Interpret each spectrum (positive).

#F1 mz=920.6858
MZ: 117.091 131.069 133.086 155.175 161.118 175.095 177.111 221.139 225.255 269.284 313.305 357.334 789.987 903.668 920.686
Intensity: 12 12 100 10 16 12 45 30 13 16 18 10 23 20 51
annotation: [C6H13O2+] [C6H11O3+] - - [C8H17O3+] [C8H15O4+] - [C10H21O5+] [C16H33+] [C18H37O+] - [C22H45O3+] - [C46H95O16+ (NH3 lost)] [C46H98NO16+ (precursor)]
Assignment: Likely formula C46H94O16 ([M+NH4]+, ion C46H98NO16+). Eluted at 631 s.
Chance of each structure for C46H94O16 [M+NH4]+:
CCCCCCCCCCCCCCCCOCCOCCOCCOCCOCCOCCOCCOCCOCCOCCOCCOCCOCCOCCOCCO, p=0.22
something else, p=0.78

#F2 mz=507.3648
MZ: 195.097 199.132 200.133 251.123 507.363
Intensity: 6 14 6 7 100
annotation: [C9H16NaO3+] - - [C12H20NaO4+] [C28H52NaO6+ (precursor)]
Assignment: Ion formula probably C28H52NaO6+. Eluted at 673 s.

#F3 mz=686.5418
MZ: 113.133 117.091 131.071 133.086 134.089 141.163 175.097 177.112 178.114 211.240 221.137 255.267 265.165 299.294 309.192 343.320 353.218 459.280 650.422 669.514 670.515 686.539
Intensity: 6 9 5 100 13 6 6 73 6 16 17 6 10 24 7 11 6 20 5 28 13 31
annotation: [C8H17+] [C6H13O2+] [C6H11O3+] - - [C10H21+] [C8H15O4+] - - [C15H31+] [C10H21O5+] [C17H35O+] [C12H25O6+] [C19H39O2+] [C14H29O7+] [C21H43O3+] [C16H33O8+] [C20H43O11+] - [C35H73O11+ (NH3 lost)] - [C35H76NO11+ (precursor)]
Assignment: Likely formula C35H72O11 ([M+NH4]+, ion C35H76NO11+). Eluted at 615 s.
Chance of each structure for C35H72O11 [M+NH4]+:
CCCCCCCCCCCCCCCOCCOCCOCCOCCOCCOCCOCCOCCOCCOCCO, p=0.45
something else, p=0.55

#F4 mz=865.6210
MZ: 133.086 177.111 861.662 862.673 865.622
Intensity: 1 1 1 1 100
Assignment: Ion formula probably C44H90NaO14+. This ion alone may not settle the call. Eluted at 685 s.

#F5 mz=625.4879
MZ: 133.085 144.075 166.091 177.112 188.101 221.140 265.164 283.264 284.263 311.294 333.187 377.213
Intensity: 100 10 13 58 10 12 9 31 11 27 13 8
annotation: - - - - - [C10H21O5+] [C12H25O6+] [C18H35O2+] - [C20H39O2+] - -
Assignment: Tentatively CCCCCCCCCCCCCCCOCCOCCOCCOCCOCCOCCOCCOCCOCCO or a related isomer (C33H68O10, [M+H]+). Eluted at 617 s.
Chance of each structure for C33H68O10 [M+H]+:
CCCCCCCCCCCCCCCOCCOCCOCCOCCOCCOCCOCCOCCOCCO, p=0.52
something else, p=0.48

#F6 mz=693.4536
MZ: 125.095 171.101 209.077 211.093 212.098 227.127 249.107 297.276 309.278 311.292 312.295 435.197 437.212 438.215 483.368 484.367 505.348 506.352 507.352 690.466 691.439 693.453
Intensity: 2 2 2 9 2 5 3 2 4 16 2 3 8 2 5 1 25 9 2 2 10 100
annotation: - [C9H15O3+] [C9H14NaO4+] [C9H16NaO4+] - - [C12H18NaO4+] [C19H37O2+] - [C20H39O2+] - [C21H32NaO8+] [C21H34NaO8+] - - - - - - - - [C37H66NaO10+ (precursor)]
Assignment: Ion formula probably C37H66NaO10+. Eluted at 669 s.

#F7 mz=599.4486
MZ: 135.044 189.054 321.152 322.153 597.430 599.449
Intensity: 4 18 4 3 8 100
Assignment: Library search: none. Formula candidates: C41H59O3+ (100% of fragment height). Eluted at 656 s.

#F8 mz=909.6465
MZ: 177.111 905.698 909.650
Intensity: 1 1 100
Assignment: Likely formula C46H94O15 ([M+Na]+, ion C46H94NaO15+). This ion alone may not settle the call. Eluted at 683 s.

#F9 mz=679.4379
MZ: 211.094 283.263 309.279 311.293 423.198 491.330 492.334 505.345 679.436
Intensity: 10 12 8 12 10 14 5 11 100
annotation: - [C18H35O2+] - [C20H39O2+] [C20H32NaO8+] [C27H48NaO6+ (C9H16O4 lost)] - [C28H50NaO6+ (C8H14O4 lost)] [C36H64NaO10+ (precursor)]
Assignment: Ion formula probably C36H64NaO10+. Eluted at 661 s.

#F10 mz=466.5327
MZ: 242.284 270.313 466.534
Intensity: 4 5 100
annotation: [C16H36N+] [C18H40N+ (C14H28 lost)] [C32H68N+ (precursor)]
Assignment: Ion formula C32H68N+; adduct and structure open. This scan alone may not settle the call. Eluted at 694 s.

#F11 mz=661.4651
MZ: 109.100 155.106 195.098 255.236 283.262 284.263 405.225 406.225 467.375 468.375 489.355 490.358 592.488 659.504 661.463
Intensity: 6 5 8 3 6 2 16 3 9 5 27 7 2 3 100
annotation: - - [C9H16NaO3+] - [C18H35O2+] - [C21H34NaO6+] - - - - - - - [C37H66NaO8+ (precursor)]
Assignment: Ion formula probably C37H66NaO8+. Eluted at 731 s.

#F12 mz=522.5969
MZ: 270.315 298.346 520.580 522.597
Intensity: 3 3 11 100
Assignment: Ion formula C36H76N+; adduct and structure open. Eluted at 802 s.

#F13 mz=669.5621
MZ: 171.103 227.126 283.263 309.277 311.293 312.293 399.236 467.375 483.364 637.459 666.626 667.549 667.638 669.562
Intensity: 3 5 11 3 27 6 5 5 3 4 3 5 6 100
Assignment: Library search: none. Formula candidates: C40H77O7+ (66% of fragment height). Eluted at 701 s.

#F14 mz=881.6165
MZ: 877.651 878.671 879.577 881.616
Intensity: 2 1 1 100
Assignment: Ion formula probably C44H90NaO15+. This ion alone may not settle the call. Eluted at 632 s.

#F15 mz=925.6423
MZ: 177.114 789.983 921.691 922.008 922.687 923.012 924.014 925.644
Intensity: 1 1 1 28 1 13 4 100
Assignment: Ion formula probably C46H94NaO16+. This ion alone may not settle the call. Eluted at 631 s.

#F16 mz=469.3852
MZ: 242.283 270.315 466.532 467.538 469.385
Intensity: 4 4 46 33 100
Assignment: Ion formula C26H54NaO5+; adduct and structure open. This ion alone may not settle the call. Eluted at 704 s.

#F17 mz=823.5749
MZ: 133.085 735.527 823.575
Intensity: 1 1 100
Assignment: Likely formula C41H84O14 ([M+Na]+, ion C41H84NaO14+). This ion alone may not settle the call. Eluted at 611 s.

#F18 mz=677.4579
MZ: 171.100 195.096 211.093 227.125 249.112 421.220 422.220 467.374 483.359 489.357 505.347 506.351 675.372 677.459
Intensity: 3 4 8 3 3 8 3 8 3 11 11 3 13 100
annotation: - - [C9H16NaO4+] - - [C21H34NaO7+] - - - - - - - [C37H66NaO9+ (precursor)]
Assignment: Ion formula C37H66NaO9+; adduct and structure open. Eluted at 700 s.

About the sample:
Species named by the depositors: Homo sapiens
MS platform: maXis
Preparation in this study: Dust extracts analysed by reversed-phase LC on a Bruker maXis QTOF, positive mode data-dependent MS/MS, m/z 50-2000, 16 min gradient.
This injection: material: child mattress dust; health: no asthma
Study: Mattress Dust
